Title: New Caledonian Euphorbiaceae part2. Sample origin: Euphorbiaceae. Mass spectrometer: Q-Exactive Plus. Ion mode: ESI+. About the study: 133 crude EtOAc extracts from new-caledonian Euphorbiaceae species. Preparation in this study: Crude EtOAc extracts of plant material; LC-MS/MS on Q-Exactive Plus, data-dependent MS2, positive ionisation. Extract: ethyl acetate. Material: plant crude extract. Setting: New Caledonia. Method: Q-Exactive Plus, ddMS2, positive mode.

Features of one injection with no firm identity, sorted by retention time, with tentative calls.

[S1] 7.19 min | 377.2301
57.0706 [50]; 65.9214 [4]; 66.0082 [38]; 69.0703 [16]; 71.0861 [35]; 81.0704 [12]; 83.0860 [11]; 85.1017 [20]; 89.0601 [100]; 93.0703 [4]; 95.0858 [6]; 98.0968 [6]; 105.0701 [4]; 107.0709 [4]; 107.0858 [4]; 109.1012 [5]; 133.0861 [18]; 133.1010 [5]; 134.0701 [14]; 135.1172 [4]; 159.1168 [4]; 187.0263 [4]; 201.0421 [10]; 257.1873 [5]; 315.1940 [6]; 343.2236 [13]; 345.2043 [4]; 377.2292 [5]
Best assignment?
Fragments with one fitting formula: 98.0968 C6H12N+, 95.0858 C7H11+, 89.0601 C4H9O2+, 85.1017 C6H13+, 83.0860 C6H11+, 81.0704 C6H9+, 71.0861 C5H11+, 69.0703 C5H9+. Commonly read as 89.0601 (polyethylene glycol unit), though other structures fit. No confident formula. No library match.

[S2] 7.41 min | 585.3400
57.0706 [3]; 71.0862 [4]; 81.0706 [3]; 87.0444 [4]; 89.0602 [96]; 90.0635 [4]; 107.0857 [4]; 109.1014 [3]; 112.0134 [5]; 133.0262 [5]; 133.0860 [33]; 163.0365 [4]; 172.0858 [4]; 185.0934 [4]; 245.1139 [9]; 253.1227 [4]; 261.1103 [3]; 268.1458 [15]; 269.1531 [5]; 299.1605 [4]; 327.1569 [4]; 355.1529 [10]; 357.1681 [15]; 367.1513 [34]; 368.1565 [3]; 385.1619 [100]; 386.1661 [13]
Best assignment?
Fragments with one fitting formula: 89.0602 C4H9O2+. Commonly read as 89.0602 (polyethylene glycol unit), though other structures fit. No confident formula. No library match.

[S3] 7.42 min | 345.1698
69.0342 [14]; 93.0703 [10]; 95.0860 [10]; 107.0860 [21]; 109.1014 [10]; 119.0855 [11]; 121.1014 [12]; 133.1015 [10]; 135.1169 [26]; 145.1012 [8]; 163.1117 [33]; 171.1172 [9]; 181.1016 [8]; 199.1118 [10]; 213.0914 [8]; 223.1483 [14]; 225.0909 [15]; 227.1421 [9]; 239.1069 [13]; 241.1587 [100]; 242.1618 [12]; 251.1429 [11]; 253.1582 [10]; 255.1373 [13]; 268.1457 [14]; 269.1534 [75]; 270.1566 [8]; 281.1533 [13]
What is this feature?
Fragments with one fitting formula: 171.1172 C13H15+, 163.1117 C11H15O+, 145.1012 C11H13+, 119.0855 C9H11+, 109.1014 C8H13+, 107.0860 C8H11+, 95.0860 C7H11+, 93.0703 C7H9+. No confident formula. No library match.
